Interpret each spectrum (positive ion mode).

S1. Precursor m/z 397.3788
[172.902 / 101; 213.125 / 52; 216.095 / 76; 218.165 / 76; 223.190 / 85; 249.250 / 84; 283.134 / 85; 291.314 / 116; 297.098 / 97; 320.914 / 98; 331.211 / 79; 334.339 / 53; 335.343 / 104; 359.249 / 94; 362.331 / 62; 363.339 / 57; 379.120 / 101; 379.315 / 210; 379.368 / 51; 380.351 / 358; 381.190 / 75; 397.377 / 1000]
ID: Tentative composition C24H49N2O2+. Retention time: 6.8 min.

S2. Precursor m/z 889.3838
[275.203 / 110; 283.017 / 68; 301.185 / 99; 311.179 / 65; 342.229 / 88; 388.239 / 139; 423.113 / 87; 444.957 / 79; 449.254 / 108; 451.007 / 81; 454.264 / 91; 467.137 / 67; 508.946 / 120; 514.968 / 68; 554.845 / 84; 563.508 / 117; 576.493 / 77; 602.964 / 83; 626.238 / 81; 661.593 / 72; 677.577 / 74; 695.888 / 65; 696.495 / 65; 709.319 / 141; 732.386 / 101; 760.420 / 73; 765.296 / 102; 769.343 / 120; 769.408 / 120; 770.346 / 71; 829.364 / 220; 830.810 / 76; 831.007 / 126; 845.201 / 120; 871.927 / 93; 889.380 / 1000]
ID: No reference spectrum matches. Formula: undetermined. Losses from the precursor: C2H4O2 to 829.364, C6H12O6 to 709.319. Retention time: 6.9 min.

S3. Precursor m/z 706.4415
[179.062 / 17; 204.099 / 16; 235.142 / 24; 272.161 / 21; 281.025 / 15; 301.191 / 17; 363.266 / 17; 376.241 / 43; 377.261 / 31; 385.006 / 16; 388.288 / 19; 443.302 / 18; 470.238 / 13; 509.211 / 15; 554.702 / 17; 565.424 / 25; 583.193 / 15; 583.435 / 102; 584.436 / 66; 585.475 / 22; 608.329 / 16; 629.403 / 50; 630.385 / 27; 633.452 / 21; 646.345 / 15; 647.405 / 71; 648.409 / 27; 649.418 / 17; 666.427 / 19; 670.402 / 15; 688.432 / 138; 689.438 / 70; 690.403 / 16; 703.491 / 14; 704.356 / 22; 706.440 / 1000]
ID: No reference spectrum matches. Formula candidates: C39H65NO8P+, score 0.85. If right, neutral C39H64NO8P, [M+H]+. Under C39H65NO8P+: peaks explained: 688.432 C39H63NO7P+, 647.405 C37H60O7P+, 583.435 C37H59O5+, 272.161 C10H27NO5P+. Losses from the precursor: H2O to 688.432, C2H8NO4P to 565.424. Retention time: 7.5 min.

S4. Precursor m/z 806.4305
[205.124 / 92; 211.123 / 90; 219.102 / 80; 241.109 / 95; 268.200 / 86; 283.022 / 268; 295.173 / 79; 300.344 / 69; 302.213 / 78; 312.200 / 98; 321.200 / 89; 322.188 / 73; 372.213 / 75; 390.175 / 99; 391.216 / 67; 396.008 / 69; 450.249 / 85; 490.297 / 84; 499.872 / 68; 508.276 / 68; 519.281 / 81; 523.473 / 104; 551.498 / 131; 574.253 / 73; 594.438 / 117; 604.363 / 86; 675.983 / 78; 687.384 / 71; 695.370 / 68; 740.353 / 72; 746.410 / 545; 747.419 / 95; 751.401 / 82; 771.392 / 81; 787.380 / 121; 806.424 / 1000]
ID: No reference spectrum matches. Formula: undetermined. Losses from the precursor: H2O + NH3 to 771.392, C2H4O2 to 746.410. Retention time: 7.8 min.

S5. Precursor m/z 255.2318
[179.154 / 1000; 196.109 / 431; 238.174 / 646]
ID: Tentative composition C16H31O2+. Retention time: 7.9 min.

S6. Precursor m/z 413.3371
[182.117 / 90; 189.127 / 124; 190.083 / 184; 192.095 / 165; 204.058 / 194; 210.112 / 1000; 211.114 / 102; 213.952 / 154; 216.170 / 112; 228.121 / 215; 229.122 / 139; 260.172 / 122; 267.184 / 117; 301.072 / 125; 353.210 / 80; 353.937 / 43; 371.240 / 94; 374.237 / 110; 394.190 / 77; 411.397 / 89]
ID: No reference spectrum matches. Formula candidates: C23H45N2O4+, score 0.09. Retention time: 8.4 min.

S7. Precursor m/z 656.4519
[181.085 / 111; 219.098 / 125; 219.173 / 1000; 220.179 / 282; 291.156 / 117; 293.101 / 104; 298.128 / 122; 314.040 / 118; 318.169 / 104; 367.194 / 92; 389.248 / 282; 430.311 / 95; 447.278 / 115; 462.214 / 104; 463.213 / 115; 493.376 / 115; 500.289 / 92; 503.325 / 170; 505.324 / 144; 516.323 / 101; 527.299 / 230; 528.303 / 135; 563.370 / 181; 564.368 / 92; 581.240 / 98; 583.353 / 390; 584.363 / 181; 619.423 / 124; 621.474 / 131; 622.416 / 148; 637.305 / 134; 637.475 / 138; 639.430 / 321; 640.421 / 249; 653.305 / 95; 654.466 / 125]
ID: Tentative composition C39H62NO7+. Retention time: 8.8 min.

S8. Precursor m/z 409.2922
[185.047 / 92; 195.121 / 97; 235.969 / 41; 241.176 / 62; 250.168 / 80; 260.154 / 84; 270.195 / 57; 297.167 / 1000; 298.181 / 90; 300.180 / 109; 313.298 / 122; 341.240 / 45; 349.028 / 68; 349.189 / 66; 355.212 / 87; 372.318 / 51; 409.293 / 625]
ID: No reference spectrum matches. Formula: undetermined. Retention time: 8.9 min.

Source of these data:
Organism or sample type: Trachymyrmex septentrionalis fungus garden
Acquired on: maXis
Study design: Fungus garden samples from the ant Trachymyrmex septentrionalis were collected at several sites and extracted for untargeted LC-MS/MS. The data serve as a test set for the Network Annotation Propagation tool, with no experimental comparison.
Sample: material: fungus garden; method: C18 reversed phase, ESI, maXis Q-TOF; extract: dichloromethane/methanol
Study: NSF T septentrionalis Fungus Gardens Extracts 01
